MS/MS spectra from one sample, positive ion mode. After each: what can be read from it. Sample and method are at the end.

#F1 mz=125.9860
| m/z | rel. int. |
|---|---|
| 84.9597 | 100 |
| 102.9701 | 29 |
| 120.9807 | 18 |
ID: Probably not a sample metabolite as such: calcium adduct ion, CaC3H4NO2+. Eluted at 204 s.

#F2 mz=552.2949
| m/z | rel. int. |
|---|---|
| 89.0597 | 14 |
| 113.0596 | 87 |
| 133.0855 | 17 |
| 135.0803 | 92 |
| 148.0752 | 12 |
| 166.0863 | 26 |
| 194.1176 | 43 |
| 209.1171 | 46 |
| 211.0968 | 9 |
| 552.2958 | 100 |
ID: Ion formula probably C32H42NO7+. Eluted at 206 s.
Peaks: 552.2958 = precursor; 211.0968 = C11H15O4+; 209.1171 = C12H17O3+; 194.1176 = C11H16NO2+; 166.0863 = C9H12NO2+; 148.0752 = C9H10NO+; 135.0803 = C9H11O+; 113.0596 = C6H9O2+
Possible structures for C32H41NO7 [M+H]+ (probability): CCN(CC)c1ccc(C(=O)OCC(O)COc2ccc(C(C)(C)c3ccc(OCC(O)CO)cc3)cc2)cc1 (in silico) 0.12; none of these 0.88

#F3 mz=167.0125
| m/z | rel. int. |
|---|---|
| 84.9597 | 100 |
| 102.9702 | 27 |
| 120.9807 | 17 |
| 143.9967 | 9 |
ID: Reads as inorganic or metal-containing ion. Eluted at 213 s.

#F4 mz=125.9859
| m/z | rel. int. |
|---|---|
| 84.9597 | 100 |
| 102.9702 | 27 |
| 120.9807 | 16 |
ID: Probably not a sample metabolite as such: calcium adduct ion, CaC3H4NO2+. Eluted at 213 s.

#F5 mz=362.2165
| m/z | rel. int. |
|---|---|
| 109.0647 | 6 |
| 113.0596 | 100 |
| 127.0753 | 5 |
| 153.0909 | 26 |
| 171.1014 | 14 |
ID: Ion formula probably C17H32NO7+. Eluted at 214 s.
Peaks: 171.1014 = C9H15O3+; 153.0909 = C9H13O2+; 127.0753 = C7H11O2+; 113.0596 = C6H9O2+; 109.0647 = C7H9O+

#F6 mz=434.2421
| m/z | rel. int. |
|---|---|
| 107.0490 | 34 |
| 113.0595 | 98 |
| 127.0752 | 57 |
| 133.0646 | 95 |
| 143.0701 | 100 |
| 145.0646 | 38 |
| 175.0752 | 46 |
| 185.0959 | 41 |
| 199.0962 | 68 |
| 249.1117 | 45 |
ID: By mass alone: 143.0701 C7H11O3+. No formula scored well. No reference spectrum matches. Eluted at 229 s.

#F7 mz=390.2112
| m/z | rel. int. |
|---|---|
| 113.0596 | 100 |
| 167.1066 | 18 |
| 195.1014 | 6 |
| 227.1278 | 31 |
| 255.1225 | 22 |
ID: Likely formula C18H28O8 ([M+NH4]+, ion C18H32NO8+). Likely class: Carboxylic acids and derivatives. A better scan would help confirm this. Eluted at 234 s.
Peaks: 255.1225 = C13H19O5+; 227.1278 = C12H19O4+; 195.1014 = C11H15O3+; 167.1066 = C10H15O2+; 113.0596 = C6H9O2+

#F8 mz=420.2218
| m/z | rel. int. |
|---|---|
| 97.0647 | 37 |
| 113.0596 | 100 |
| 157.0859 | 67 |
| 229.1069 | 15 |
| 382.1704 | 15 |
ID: Ranked ion formulas (unconfirmed): C19H34NO9+ (87% of fragment height). If right, neutral C19H30O9, [M+NH4]+. Assuming C19H34NO9+: fragments: 229.1069 C11H17O5+, 157.0859 C8H13O3+, 113.0596 C6H9O2+, 97.0647 C6H9O+. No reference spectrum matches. Eluted at 235 s.

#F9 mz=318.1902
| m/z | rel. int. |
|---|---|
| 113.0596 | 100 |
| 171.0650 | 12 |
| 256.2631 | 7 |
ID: Ion formula probably C15H28NO6+. Eluted at 240 s.
Peaks: 171.0650 = C8H11O4+; 113.0596 = C6H9O2+

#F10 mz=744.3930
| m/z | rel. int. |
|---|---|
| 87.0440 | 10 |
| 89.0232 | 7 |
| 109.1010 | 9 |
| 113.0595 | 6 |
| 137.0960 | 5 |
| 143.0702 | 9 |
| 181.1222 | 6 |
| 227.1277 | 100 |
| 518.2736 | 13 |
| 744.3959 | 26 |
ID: By mass alone: 143.0702 C7H11O3+, 109.1010 C8H13+, 89.0232 C3H5O3+, 87.0440 C4H7O2+. Ranked ion formulas (unconfirmed): C40H58NO12+ (100% of fragment height). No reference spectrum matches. Eluted at 244 s.

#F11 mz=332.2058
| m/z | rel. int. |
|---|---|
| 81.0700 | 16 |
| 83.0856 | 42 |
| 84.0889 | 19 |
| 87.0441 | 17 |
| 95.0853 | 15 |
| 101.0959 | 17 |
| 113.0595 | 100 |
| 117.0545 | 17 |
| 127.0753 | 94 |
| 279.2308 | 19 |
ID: Ion formula probably C16H30NO6+. Eluted at 252 s.
Peaks: 127.0753 = C7H11O2+; 117.0545 = C5H9O3+; 113.0595 = C6H9O2+; 101.0959 = C6H13O+; 95.0853 = C7H11+; 87.0441 = C4H7O2+; 83.0856 = C6H11+; 81.0700 = C6H9+

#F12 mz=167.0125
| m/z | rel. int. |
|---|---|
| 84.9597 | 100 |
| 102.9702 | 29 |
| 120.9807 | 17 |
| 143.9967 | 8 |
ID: Reads as inorganic or metal-containing ion. Eluted at 252 s.

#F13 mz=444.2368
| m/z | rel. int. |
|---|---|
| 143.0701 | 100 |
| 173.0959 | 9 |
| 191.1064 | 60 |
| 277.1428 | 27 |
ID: [M+NH4]+ of C25H30O6, probably C=C(C)C(=O)OCC(O)COc1ccc(C(C)(C)c2ccc(OCC3CO3)cc2)cc1. Likely class: Benzene and substituted derivatives. Eluted at 267 s.
Peaks: 277.1428 = C16H21O4+ (*C(C)(C)c1ccc(OCC(O)COC(=O)C(=C)C)cc1); 191.1064 = C12H15O2+ (*C(C)(C)c1ccc(OCC2CO2)cc1); 173.0959 = C12H13O+; 143.0701 = C7H11O3+ (*CC(O)COC(=O)C(=C)C)
Possible structures for C25H30O6 [M+NH4]+ (probability): C=C(C)C(=O)OCC(O)COc1ccc(C(C)(C)c2ccc(OCC3CO3)cc2)cc1 0.73; none of these 0.27

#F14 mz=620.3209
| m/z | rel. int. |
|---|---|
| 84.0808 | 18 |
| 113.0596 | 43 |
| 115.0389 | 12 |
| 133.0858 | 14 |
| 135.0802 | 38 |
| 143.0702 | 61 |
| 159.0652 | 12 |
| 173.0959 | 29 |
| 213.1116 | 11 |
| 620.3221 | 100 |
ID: Ion formula probably C36H46NO8+. Eluted at 269 s.
Peaks: 620.3221 = precursor; 213.1116 = C11H17O4+; 173.0959 = C12H13O+; 159.0652 = C7H11O4+; 143.0702 = C7H11O3+; 135.0802 = C9H11O+; 115.0389 = C5H7O3+; 113.0596 = C6H9O2+; 84.0808 = C5H10N+

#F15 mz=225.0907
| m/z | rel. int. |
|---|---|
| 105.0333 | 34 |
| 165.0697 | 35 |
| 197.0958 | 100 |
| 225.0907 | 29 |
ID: Tentatively methyl 2-hydroxy-2,2-diphenylacetate, COC(=O)C(O)(c1ccccc1)c1ccccc1 (C15H14O3, [M+H-H2O]+). Eluted at 273 s.
Peaks: 225.0907 = precursor; 197.0958 = C14H13O+; 165.0697 = C13H9+; 105.0333 = C7H5O+
Possible structures for C15H14O3 [M+H-H2O]+ (probability): methyl 2-hydroxy-2,2-diphenylacetate, COC(=O)C(O)(c1ccccc1)c1ccccc1 0.69; none of these 0.31

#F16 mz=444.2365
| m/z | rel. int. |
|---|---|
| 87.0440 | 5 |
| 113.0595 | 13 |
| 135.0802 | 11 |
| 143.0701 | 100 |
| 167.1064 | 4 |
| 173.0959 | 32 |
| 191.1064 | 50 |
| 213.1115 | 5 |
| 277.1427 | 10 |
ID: [M+NH4]+ of C25H30O6, probably C=C(C)C(=O)OCC(O)COc1ccc(C(C)(C)c2ccc(OCC3CO3)cc2)cc1. Likely class: Benzene and substituted derivatives. Eluted at 281 s.
Peaks: 277.1427 = C16H21O4+ (*C(C)(C)c1ccc(OCC(O)COC(=O)C(=C)C)cc1); 213.1115 = C11H17O4+; 191.1064 = C12H15O2+ (*C(C)(C)c1ccc(OCC2CO2)cc1); 173.0959 = C12H13O+; 167.1064 = C10H15O2+; 143.0701 = C7H11O3+ (*CC(O)COC(=O)C(=C)C); 135.0802 = C9H11O+; 113.0595 = C6H9O2+; 87.0440 = C4H7O2+ (*OC(=O)C(=C)C)
Possible structures for C25H30O6 [M+NH4]+ (probability): C=C(C)C(=O)OCC(O)COc1ccc(C(C)(C)c2ccc(OCC3CO3)cc2)cc1 0.72; none of these 0.28

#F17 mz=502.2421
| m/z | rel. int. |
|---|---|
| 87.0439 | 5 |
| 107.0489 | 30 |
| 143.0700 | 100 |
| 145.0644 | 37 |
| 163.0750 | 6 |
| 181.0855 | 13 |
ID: Tentatively C=C(C)C(=O)OCC(O)COc1ccc(Cc2ccc(OCC(O)COC(=O)C(=C)C)cc2)cc1 or a related isomer (C27H32O8, [M+NH4]+). Likely class: Benzene and substituted derivatives. Eluted at 283 s.
Peaks: 181.0855 = C10H13O3+; 163.0750 = C10H11O2+; 145.0644 = C10H9O+; 143.0700 = C7H11O3+; 107.0489 = C7H7O+; 87.0439 = C4H7O2+
Possible structures for C27H32O8 [M+NH4]+ (probability): C=C(C)C(=O)OCC(O)COc1ccc(Cc2ccc(OCC(O)COC(=O)C(=C)C)cc2)cc1 0.35; C=C(C)C(=O)OCC(O)COc1ccccc1Cc1ccccc1OCC(O)COC(=O)C(=C)C 0.09; CC=CC(=O)OCC(O)COc1ccc(Cc2ccc(OCC(O)COC(=O)C=CC)cc2)cc1 0.08; none of these 0.48

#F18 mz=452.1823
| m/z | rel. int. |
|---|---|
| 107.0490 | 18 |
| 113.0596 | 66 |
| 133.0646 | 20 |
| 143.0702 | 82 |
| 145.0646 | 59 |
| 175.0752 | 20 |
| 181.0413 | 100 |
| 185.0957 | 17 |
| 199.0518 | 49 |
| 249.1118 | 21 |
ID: By mass alone: 143.0702 C7H11O3+, 113.0596 C6H9O2+, 107.0490 C7H7O+. Ranked ion formulas (unconfirmed): C22H31NO7P+ (100% of fragment height). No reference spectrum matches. Eluted at 285 s.

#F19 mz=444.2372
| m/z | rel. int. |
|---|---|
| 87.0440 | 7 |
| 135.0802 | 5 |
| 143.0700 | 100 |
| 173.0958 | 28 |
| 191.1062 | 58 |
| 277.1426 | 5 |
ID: [M+NH4]+ of C25H30O6, probably C=C(C)C(=O)OCC(O)COc1ccc(C(C)(C)c2ccc(OCC3CO3)cc2)cc1. Likely class: Benzene and substituted derivatives. Eluted at 287 s.
Peaks: 277.1426 = C16H21O4+ (*C(C)(C)c1ccc(OCC(O)COC(=O)C(=C)C)cc1); 191.1062 = C12H15O2+ (*C(C)(C)c1ccc(OCC2CO2)cc1); 173.0958 = C12H13O+; 143.0700 = C7H11O3+ (*CC(O)COC(=O)C(=C)C); 135.0802 = C9H11O+; 87.0440 = C4H7O2+ (*OC(=O)C(=C)C)
Possible structures for C25H30O6 [M+NH4]+ (probability): C=C(C)C(=O)OCC(O)COc1ccc(C(C)(C)c2ccc(OCC3CO3)cc2)cc1 0.73; none of these 0.27

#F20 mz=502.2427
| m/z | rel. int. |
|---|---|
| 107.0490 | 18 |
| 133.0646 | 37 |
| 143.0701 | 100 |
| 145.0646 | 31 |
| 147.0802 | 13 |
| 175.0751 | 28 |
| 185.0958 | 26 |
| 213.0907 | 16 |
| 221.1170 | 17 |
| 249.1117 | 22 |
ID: Tentatively C=C(C)C(=O)OCC(O)COc1ccc(Cc2ccc(OCC(O)COC(=O)C(=C)C)cc2)cc1 or a related isomer (C27H32O8, [M+NH4]+). Likely class: Benzene and substituted derivatives. Eluted at 289 s.
Peaks: 249.1117 = C14H17O4+; 221.1170 = C13H17O3+; 213.0907 = C14H13O2+; 185.0958 = C13H13O+; 175.0751 = C11H11O2+; 147.0802 = C10H11O+; 145.0646 = C10H9O+; 143.0701 = C7H11O3+; 133.0646 = C9H9O+; 107.0490 = C7H7O+
Possible structures for C27H32O8 [M+NH4]+ (probability): C=C(C)C(=O)OCC(O)COc1ccc(Cc2ccc(OCC(O)COC(=O)C(=C)C)cc2)cc1 0.12; C=C(C)C(=O)OCC(O)COc1ccccc1Cc1ccccc1OCC(O)COC(=O)C(=C)C 0.10; none of these 0.78

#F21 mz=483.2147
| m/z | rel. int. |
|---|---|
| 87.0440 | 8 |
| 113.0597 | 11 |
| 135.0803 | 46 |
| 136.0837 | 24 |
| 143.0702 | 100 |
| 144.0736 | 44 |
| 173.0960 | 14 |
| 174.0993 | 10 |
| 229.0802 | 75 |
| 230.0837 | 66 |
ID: By mass alone: 143.0702 C7H11O3+, 135.0803 C9H11O+, 113.0597 C6H9O2+, 87.0440 C4H7O2+. No formula scored well. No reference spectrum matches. Eluted at 297 s.

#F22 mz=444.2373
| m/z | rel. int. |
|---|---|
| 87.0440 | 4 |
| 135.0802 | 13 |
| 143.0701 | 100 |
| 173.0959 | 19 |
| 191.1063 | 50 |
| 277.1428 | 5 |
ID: [M+NH4]+ of C25H30O6, probably C=C(C)C(=O)OCC(O)COc1ccc(C(C)(C)c2ccc(OCC3CO3)cc2)cc1. Likely class: Benzene and substituted derivatives. Eluted at 299 s.
Peaks: 277.1428 = C16H21O4+ (*C(C)(C)c1ccc(OCC(O)COC(=O)C(=C)C)cc1); 191.1063 = C12H15O2+ (*C(C)(C)c1ccc(OCC2CO2)cc1); 173.0959 = C12H13O+; 143.0701 = C7H11O3+ (*CC(O)COC(=O)C(=C)C); 135.0802 = C9H11O+; 87.0440 = C4H7O2+ (*OC(=O)C(=C)C)
Possible structures for C25H30O6 [M+NH4]+ (probability): C=C(C)C(=O)OCC(O)COc1ccc(C(C)(C)c2ccc(OCC3CO3)cc2)cc1 0.73; none of these 0.27

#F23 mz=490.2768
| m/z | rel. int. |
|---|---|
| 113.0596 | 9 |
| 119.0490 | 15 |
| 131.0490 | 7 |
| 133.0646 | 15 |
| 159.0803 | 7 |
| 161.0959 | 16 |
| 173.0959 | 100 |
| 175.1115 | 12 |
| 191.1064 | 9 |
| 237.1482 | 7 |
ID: Likely formula C27H36O7 ([M+NH4]+, ion C27H40NO7+). A better scan would help confirm this. Eluted at 304 s.
Peaks: 237.1482 = C14H21O3+; 191.1064 = C12H15O2+; 175.1115 = C12H15O+; 173.0959 = C12H13O+; 161.0959 = C11H13O+; 159.0803 = C11H11O+; 133.0646 = C9H9O+; 131.0490 = C9H7O+; 119.0490 = C8H7O+; 113.0596 = C6H9O2+

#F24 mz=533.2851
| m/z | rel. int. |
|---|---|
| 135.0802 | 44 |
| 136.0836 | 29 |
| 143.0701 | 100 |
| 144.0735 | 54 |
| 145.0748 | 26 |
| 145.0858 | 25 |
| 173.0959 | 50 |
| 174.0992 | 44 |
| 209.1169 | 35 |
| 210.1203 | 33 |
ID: Ion formula probably C28H41N2O8+. This ion alone may not settle the call. Eluted at 306 s.
Peaks: 209.1169 = C12H17O3+; 173.0959 = C12H13O+; 145.0858 = C7H13O3+; 143.0701 = C7H11O3+; 135.0802 = C9H11O+

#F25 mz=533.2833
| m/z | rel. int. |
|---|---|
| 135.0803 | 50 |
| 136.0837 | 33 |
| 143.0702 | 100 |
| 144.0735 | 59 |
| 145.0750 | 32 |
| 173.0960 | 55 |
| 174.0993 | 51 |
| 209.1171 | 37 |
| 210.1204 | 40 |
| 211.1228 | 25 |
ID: By mass alone: 143.0702 C7H11O3+, 135.0803 C9H11O+. No formula scored well. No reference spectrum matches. Eluted at 308 s.

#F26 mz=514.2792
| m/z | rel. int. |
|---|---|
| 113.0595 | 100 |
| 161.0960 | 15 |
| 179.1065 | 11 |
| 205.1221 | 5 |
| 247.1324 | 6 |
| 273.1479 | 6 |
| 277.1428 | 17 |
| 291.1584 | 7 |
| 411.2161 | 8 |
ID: Likely formula C29H36O7 ([M+NH4]+, ion C29H40NO7+). Likely class: Benzene and substituted derivatives. Eluted at 336 s.
Peaks: 411.2161 = C25H31O5+; 291.1584 = C17H23O4+; 277.1428 = C16H21O4+; 273.1479 = C17H21O3+; 247.1324 = C15H19O3+; 205.1221 = C13H17O2+; 179.1065 = C11H15O2+; 161.0960 = C11H13O+; 113.0595 = C6H9O2+
Possible structures for C29H36O7 [M+NH4]+ (probability): C=C(C)C(=O)OCCOCCOc1ccc(C(C)(C)c2ccc(OCCOC(=O)C(=C)C)cc2)cc1 0.19; none of these 0.81

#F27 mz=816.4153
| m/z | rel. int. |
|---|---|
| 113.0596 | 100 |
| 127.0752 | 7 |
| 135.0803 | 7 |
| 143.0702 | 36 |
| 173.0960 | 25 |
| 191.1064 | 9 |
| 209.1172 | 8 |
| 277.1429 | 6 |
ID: Ion formula probably C43H62NO14+. Eluted at 340 s.
Peaks: 277.1429 = C16H21O4+; 209.1172 = C12H17O3+; 191.1064 = C12H15O2+; 173.0960 = C12H13O+; 143.0702 = C7H11O3+; 135.0803 = C9H11O+; 127.0752 = C7H11O2+; 113.0596 = C6H9O2+

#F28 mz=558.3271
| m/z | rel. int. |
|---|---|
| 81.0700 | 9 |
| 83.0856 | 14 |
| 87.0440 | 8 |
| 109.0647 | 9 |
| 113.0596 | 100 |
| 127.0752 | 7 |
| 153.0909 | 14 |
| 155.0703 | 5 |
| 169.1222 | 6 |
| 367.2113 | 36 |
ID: Ion formula probably C28H48NO10+. Eluted at 346 s.
Peaks: 367.2113 = C20H31O6+; 169.1222 = C10H17O2+; 155.0703 = C8H11O3+; 153.0909 = C9H13O2+; 127.0752 = C7H11O2+; 113.0596 = C6H9O2+; 109.0647 = C7H9O+; 87.0440 = C4H7O2+; 83.0856 = C6H11+; 81.0700 = C6H9+

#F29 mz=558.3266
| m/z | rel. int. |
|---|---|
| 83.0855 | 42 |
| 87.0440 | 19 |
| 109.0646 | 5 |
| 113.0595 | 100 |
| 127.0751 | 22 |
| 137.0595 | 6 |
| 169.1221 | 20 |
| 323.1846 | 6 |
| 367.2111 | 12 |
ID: Ion formula probably C28H48NO10+. Eluted at 350 s.
Peaks: 367.2111 = C20H31O6+; 323.1846 = C18H27O5+; 169.1221 = C10H17O2+; 137.0595 = C8H9O2+; 127.0751 = C7H11O2+; 113.0595 = C6H9O2+; 109.0646 = C7H9O+; 87.0440 = C4H7O2+; 83.0855 = C6H11+

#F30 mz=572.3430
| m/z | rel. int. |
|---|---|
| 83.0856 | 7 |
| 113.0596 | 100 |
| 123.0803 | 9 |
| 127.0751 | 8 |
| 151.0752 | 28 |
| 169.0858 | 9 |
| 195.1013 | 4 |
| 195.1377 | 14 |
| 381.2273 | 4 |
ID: Likely formula C29H46O10 ([M+NH4]+, ion C29H50NO10+). Likely class: Carboxylic acids and derivatives. Eluted at 353 s.
Peaks: 381.2273 = C21H33O6+; 195.1377 = C12H19O2+; 195.1013 = C11H15O3+; 169.0858 = C9H13O3+; 151.0752 = C9H11O2+; 127.0751 = C7H11O2+; 123.0803 = C8H11O+; 113.0596 = C6H9O2+; 83.0856 = C6H11+

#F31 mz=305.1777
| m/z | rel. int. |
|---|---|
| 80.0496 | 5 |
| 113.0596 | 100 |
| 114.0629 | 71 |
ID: Ion formula C14H26NO6+; adduct and structure open. What was isolated is the M+1 isotope of that ion. Eluted at 360 s.

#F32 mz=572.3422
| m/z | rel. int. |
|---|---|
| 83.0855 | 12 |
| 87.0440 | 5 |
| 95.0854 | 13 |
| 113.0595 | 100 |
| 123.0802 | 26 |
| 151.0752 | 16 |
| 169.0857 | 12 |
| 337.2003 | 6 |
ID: Likely formula C29H46O10 ([M+NH4]+, ion C29H50NO10+). Likely class: Carboxylic acids and derivatives. Eluted at 360 s.
Peaks: 337.2003 = C19H29O5+; 169.0857 = C9H13O3+; 151.0752 = C9H11O2+; 123.0802 = C8H11O+; 113.0595 = C6H9O2+; 95.0854 = C7H11+; 87.0440 = C4H7O2+; 83.0855 = C6H11+

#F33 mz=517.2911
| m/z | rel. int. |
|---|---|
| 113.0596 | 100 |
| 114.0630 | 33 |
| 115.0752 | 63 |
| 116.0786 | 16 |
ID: By mass alone: 115.0752 C6H11O2+, 113.0596 C6H9O2+. No formula scored well. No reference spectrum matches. Eluted at 364 s.

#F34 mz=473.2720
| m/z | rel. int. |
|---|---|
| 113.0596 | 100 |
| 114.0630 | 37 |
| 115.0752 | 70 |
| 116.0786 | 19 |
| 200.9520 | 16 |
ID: Ion formula probably C27H38NO6+. What was isolated is the M+1 isotope of that ion. Eluted at 369 s.

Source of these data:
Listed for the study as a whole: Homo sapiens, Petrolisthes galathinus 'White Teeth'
Mass spectrometer: Q Exactive
Method: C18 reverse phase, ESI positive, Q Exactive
Extract: methanol-water (1:1)
Study: phase2 1000 teeth
MassIVE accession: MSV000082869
